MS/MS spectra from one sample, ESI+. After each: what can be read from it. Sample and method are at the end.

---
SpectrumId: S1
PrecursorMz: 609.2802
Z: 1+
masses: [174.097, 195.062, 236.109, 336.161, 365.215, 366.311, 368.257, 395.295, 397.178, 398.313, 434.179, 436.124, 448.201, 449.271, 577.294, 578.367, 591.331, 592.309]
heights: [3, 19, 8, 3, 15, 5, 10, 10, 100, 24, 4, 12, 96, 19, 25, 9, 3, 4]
label: [null, "C5H11N2O6+", null, null, null, null, "C24H34NO2+", null, null, null, null, null, null, "C29H37O4+", null, null, null, null]
ID: [M+H]+ of C33H40N2O9; best candidate, uncertain: Reserpine, COC(=O)C1C2CC3c4[nH]c5cc(OC)ccc5c4CCN3CC2CC(OC(=O)c2cc(OC)c(OC)c(OC)c2)C1OC. Elutes at 1.3 min. Collision energy 35.
Chance of each structure for C33H40N2O9 [M+H]+: 0.59 Reserpine, COC(=O)C1C2CC3c4[nH]c5cc(OC)ccc5c4CCN3CC2CC(OC(=O)c2cc(OC)c(OC)c(OC)c2)C1OC | 0.25 Methoserpidine, COC(=O)C1C2CC3c4[nH]c5ccc(OC)cc5c4CCN3CC2CC(OC(=O)c2cc(OC)c(OC)c(OC)c2)C1OC | 0.16 other

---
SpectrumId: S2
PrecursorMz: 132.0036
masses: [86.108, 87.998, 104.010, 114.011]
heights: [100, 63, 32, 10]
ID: Reads as inorganic or metal-containing ion. A better scan would help confirm this. Elutes at 1.3 min. Collision energy 35.

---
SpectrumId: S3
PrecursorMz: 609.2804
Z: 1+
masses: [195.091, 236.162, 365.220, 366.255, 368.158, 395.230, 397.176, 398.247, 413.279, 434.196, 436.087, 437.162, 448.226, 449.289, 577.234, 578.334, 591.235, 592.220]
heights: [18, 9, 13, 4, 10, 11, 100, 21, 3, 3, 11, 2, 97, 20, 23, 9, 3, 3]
label: ["C13H11N2+", null, null, null, null, null, null, "C28H32NO+", null, null, null, null, "C31H30NO2+", null, null, null, null, null]
ID: Likely Reserpine, COC(=O)C1C2CC3c4[nH]c5cc(OC)ccc5c4CCN3CC2CC(OC(=O)c2cc(OC)c(OC)c(OC)c2)C1OC or a close isomer (C33H40N2O9, [M+H]+). A better scan would help confirm this. Elutes at 1.3 min. Collision energy 35.
Chance of each structure for C33H40N2O9 [M+H]+: 0.40 Reserpine, COC(=O)C1C2CC3c4[nH]c5cc(OC)ccc5c4CCN3CC2CC(OC(=O)c2cc(OC)c(OC)c(OC)c2)C1OC | 0.23 Methoserpidine, COC(=O)C1C2CC3c4[nH]c5ccc(OC)cc5c4CCN3CC2CC(OC(=O)c2cc(OC)c(OC)c(OC)c2)C1OC | 0.37 other

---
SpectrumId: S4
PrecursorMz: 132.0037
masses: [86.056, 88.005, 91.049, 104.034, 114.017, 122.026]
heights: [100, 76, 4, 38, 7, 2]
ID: Reads as inorganic or metal-containing ion. A better scan would help confirm this. Elutes at 1.3 min. Collision energy 35.

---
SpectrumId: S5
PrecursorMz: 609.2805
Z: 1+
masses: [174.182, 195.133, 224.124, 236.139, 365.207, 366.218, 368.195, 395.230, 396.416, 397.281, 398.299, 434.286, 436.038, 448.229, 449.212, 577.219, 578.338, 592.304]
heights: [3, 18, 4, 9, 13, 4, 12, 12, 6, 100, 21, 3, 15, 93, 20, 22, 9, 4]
label: [null, "C7H19N2O4+", null, null, "C19H29N2O5+", null, null, null, null, null, null, null, null, null, "C31H29O3+", null, null, null]
ID: Tentative composition C33H41N2O9+. A better scan would help confirm this. Elutes at 1.3 min. Collision energy 35.

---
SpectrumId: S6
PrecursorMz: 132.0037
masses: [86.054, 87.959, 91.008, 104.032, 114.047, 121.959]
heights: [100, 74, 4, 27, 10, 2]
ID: Reads as inorganic or metal-containing ion. A better scan would help confirm this. Elutes at 1.3 min. Collision energy 35.

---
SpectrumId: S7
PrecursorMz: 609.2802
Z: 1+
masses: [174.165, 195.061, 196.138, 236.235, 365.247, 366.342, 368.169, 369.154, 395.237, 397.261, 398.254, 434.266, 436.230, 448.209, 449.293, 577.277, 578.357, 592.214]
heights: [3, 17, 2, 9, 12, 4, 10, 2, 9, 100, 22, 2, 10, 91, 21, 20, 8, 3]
label: [null, "C5H11N2O6+", null, null, null, null, "C18H26NO7+", null, null, null, null, null, null, null, null, null, null, null]
ID: [M+H]+ of C33H40N2O9; best candidate, uncertain: Reserpine, COC(=O)C1C2CC3c4[nH]c5cc(OC)ccc5c4CCN3CC2CC(OC(=O)c2cc(OC)c(OC)c(OC)c2)C1OC. A better scan would help confirm this. Elutes at 1.4 min. Collision energy 35.
Chance of each structure for C33H40N2O9 [M+H]+: 0.54 Reserpine, COC(=O)C1C2CC3c4[nH]c5cc(OC)ccc5c4CCN3CC2CC(OC(=O)c2cc(OC)c(OC)c(OC)c2)C1OC | 0.18 Methoserpidine, COC(=O)C1C2CC3c4[nH]c5ccc(OC)cc5c4CCN3CC2CC(OC(=O)c2cc(OC)c(OC)c(OC)c2)C1OC | 0.04 COc1ccc2c3c([nH]c2c1)C1CC2C(CC(OC(=O)c4cc(OC)c(OC)c(OC)c4)C(OC)C2OC(C)=O)CN1CC3 | 0.03 COc1ccc2[nH]c3c(c2c1)CCN1CC2CC(OC(=O)c4cc(OC)c(OC)c(OC)c4)C(OC)C(OC(C)=O)C2CC31 | 0.03 COC(=O)C1C2CC3c4[nH]c5cc(CO)ccc5c4CCN3CC2CC(OC(=O)c2cc(OC)c(OC)c(OC)c2)C1OC | 0.18 other

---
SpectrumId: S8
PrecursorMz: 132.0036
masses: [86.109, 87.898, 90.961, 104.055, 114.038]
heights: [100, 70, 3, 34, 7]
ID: Reads as inorganic or metal-containing ion. A better scan would help confirm this. Elutes at 1.4 min. Collision energy 35.

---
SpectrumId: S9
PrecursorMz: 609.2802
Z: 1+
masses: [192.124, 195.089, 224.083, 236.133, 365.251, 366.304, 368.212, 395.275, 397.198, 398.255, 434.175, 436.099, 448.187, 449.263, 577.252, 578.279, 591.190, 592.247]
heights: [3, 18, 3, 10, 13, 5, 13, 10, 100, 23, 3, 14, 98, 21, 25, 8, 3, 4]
label: [null, null, null, null, null, null, null, null, null, null, null, "C23H18NO8+", null, null, "C32H37N2O8+", null, null, null]
ID: [M+H]+ of C33H40N2O9; a weak lead is Methoserpidine, COC(=O)C1C2CC3c4[nH]c5ccc(OC)cc5c4CCN3CC2CC(OC(=O)c2cc(OC)c(OC)c(OC)c2)C1OC or something close to it. A better scan would help confirm this. Elutes at 1.4 min. Collision energy 35.
Chance of each structure for C33H40N2O9 [M+H]+: 0.30 Reserpine, COC(=O)C1C2CC3c4[nH]c5cc(OC)ccc5c4CCN3CC2CC(OC(=O)c2cc(OC)c(OC)c(OC)c2)C1OC | 0.15 Methoserpidine, COC(=O)C1C2CC3c4[nH]c5ccc(OC)cc5c4CCN3CC2CC(OC(=O)c2cc(OC)c(OC)c(OC)c2)C1OC | 0.55 other

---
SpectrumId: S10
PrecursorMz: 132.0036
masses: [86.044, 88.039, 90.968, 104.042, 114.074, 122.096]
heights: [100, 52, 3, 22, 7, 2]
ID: Reads as inorganic or metal-containing ion. A better scan would help confirm this. Elutes at 1.4 min. Collision energy 35.

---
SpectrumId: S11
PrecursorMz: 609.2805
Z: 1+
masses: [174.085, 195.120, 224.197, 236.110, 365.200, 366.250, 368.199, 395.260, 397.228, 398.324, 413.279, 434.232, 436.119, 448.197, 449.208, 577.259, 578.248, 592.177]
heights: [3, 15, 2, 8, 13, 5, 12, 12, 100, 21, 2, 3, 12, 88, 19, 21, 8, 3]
label: [null, null, null, null, "C26H25N2+", null, "C26H26NO+", "C26H35O3+", "C27H29N2O+", null, null, null, null, "C23H30NO8+", null, "C32H37N2O8+", null, null]
ID: [M+H]+ of C33H40N2O9; best candidate, uncertain: Reserpine, COC(=O)C1C2CC3c4[nH]c5cc(OC)ccc5c4CCN3CC2CC(OC(=O)c2cc(OC)c(OC)c(OC)c2)C1OC. A better scan would help confirm this. Elutes at 1.4 min. Collision energy 35.
Chance of each structure for C33H40N2O9 [M+H]+: 0.55 Reserpine, COC(=O)C1C2CC3c4[nH]c5cc(OC)ccc5c4CCN3CC2CC(OC(=O)c2cc(OC)c(OC)c(OC)c2)C1OC | 0.20 Methoserpidine, COC(=O)C1C2CC3c4[nH]c5ccc(OC)cc5c4CCN3CC2CC(OC(=O)c2cc(OC)c(OC)c(OC)c2)C1OC | 0.25 other

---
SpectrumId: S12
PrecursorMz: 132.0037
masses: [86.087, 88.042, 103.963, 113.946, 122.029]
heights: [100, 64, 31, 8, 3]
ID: Reads as inorganic or metal-containing ion. A better scan would help confirm this. Elutes at 1.4 min. Collision energy 35.

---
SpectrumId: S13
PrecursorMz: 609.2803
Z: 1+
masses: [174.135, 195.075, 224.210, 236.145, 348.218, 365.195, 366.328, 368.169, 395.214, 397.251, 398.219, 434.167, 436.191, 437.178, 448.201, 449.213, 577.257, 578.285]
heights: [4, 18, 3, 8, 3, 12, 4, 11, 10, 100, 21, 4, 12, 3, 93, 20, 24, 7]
label: [null, null, null, "C17H18N+", null, null, null, "C18H26NO7+", "C27H27N2O+", null, "C20H32NO7+", null, null, null, null, null, "C32H37N2O8+", null]
ID: [M+H]+ of C33H40N2O9; best candidate, uncertain: Reserpine, COC(=O)C1C2CC3c4[nH]c5cc(OC)ccc5c4CCN3CC2CC(OC(=O)c2cc(OC)c(OC)c(OC)c2)C1OC. Elutes at 1.4 min. Collision energy 35.
Chance of each structure for C33H40N2O9 [M+H]+: 0.51 Reserpine, COC(=O)C1C2CC3c4[nH]c5cc(OC)ccc5c4CCN3CC2CC(OC(=O)c2cc(OC)c(OC)c(OC)c2)C1OC | 0.49 other

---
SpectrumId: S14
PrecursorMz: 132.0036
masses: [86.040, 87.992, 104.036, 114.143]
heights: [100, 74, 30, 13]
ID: Reads as inorganic or metal-containing ion. A better scan would help confirm this. Elutes at 1.4 min. Collision energy 35.

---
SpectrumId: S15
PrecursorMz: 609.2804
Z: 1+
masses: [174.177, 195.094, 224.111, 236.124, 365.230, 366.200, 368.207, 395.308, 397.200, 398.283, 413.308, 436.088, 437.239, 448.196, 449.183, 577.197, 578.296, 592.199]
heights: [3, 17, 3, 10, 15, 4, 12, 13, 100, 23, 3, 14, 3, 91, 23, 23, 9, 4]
label: [null, null, null, null, null, null, "C19H30NO6+", null, null, "C29H36N+", null, null, null, "C23H30NO8+", null, null, null, null]
ID: [M+H]+ of C33H40N2O9; best candidate, uncertain: Reserpine, COC(=O)C1C2CC3c4[nH]c5cc(OC)ccc5c4CCN3CC2CC(OC(=O)c2cc(OC)c(OC)c(OC)c2)C1OC. A better scan would help confirm this. Elutes at 1.5 min. Collision energy 35.
Chance of each structure for C33H40N2O9 [M+H]+: 0.58 Reserpine, COC(=O)C1C2CC3c4[nH]c5cc(OC)ccc5c4CCN3CC2CC(OC(=O)c2cc(OC)c(OC)c(OC)c2)C1OC | 0.18 Methoserpidine, COC(=O)C1C2CC3c4[nH]c5ccc(OC)cc5c4CCN3CC2CC(OC(=O)c2cc(OC)c(OC)c(OC)c2)C1OC | 0.24 other

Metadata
Study organism: Cucurbita maxima
Acquired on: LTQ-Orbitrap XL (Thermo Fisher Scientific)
This injection: treatment: boiled; isolate: KDRI2022_SE67_CM0001; organism: Cucurbita maxima; tissue: fruit
Study: LC-MS analysis of boiled squash
Accession: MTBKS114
